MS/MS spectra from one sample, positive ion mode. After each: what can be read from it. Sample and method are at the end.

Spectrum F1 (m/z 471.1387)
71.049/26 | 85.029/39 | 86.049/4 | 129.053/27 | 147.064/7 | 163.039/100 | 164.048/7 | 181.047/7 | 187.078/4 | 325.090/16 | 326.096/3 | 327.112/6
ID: Likely metal adduct ion. Confidence 0.58. Eluted at 5.9 min.

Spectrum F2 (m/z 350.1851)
83.049/100 "C5H7O+" | 84.053/8 | 105.069/7 "C8H9+" | 147.078/20 | 188.104/5 | 192.107/7 | 201.119/4 | 204.135/6 | 206.114/4 | 216.108/5 | 232.132/6 "C14H18NO2+" | 234.115/13
ID: Best ion formula, uncertain: C21H24N3O2+. Confidence 0.73. Eluted at 8.4 min.

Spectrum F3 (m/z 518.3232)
83.049/9 "C5H7O+" | 104.108/40 "C5H14NO+" | 173.095/8 "C12H13O+" | 184.072/100 "C5H15NO4P+" | 185.083/5 | 297.158/5 | 518.318/28 "C26H49NO7P+ precursor"
ID: Likely formula C26H48NO7P ([M+H]+, ion C26H49NO7P+). This scan alone may not settle the call. Confidence 0.84. Eluted at 14.3 min.

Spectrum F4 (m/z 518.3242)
83.047/15 "C5H7O+" | 83.085/5 "C6H11+" | 86.095/18 "C5H12N+" | 104.106/50 "C5H14NO+" | 184.073/100 "C5H15NO4P+" | 185.077/7 | 219.233/5 | 500.320/5 | 518.320/32 "C26H49NO7P+ precursor"
ID: Likely formula C26H48NO7P ([M+H]+, ion C26H49NO7P+). Likely class: Glycerophospholipids. Confidence 0.89. Eluted at 14.3 min.

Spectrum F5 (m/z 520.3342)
86.097/7 "C5H12N+" | 104.108/69 "C5H14NO+" | 184.072/100 "C5H15NO4P+" | 185.073/8 | 253.197/6 "C19H25+" | 502.343/5 | 502.413/5 | 520.341/32 "C26H51NO7P+ precursor"
ID: A weak lead: LPC 18:2, C26H50NO7P, [M+H]+. Confidence 0.65. Eluted at 15.4 min.

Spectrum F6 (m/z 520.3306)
60.083/4 | 83.049/8 "C5H7O+" | 86.100/3 | 87.110/3 | 104.108/73 "C5H14NO+" | 105.108/5 | 169.099/3 | 184.072/100 "C5H15NO4P+" | 185.076/7 | 240.090/3 | 251.128/3 | 258.115/5 | 337.277/4 | 502.334/11 "C26H49NO6P+"
ID: Likely formula C26H50NO7P ([M+H]+, ion C26H51NO7P+). Likely class: Glycerophospholipids. Confidence 0.96. Eluted at 15.4 min.

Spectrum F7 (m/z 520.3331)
83.048/6 "C5H7O+" | 86.094/6 "C5H12N+" | 104.108/66 "C5H14NO+" | 105.108/3 | 146.154/2 | 184.074/100 | 185.073/7 | 253.170/2 | 258.116/3 | 443.256/4 | 502.332/4 "C26H49NO6P+" | 502.424/3 | 520.340/38 "C26H51NO7P+ precursor"
ID: Likely formula C26H50NO7P ([M+H]+, ion C26H51NO7P+). Confidence 0.96. Eluted at 15.4 min.

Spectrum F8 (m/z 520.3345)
86.095/8 "C5H12N+" | 104.107/78 "C5H14NO+" | 184.074/100 | 185.075/9 | 258.110/4 | 337.270/3 | 502.341/5 | 503.331/3 | 504.324/3 | 520.340/55 "C26H51NO7P+ precursor"
ID: A weak lead: LPC 18:2, C26H50NO7P, [M+H]+. Confidence 0.66. Eluted at 15.5 min.

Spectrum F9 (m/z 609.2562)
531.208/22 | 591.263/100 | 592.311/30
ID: Best ion formula, uncertain: C33H36N4NaO6+. What was isolated is the M+2 isotope of that ion. Eluted at 20.6 min.

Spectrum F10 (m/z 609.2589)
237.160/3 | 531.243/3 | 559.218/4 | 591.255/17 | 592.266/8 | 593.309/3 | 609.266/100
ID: Best ion formula, uncertain: C33H36N4NaO6+. What was isolated is the M+2 isotope of that ion. Eluted at 20.6 min.

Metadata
Sample origin: Eremophila fallax
Acquired on: micrOTOF-Q II
Study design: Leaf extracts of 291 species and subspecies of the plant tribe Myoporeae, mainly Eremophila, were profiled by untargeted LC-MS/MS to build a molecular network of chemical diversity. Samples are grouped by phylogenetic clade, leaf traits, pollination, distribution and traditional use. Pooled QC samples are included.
Setting: eremean
Material: leaf extract
Phylogenetic clade: ag
Data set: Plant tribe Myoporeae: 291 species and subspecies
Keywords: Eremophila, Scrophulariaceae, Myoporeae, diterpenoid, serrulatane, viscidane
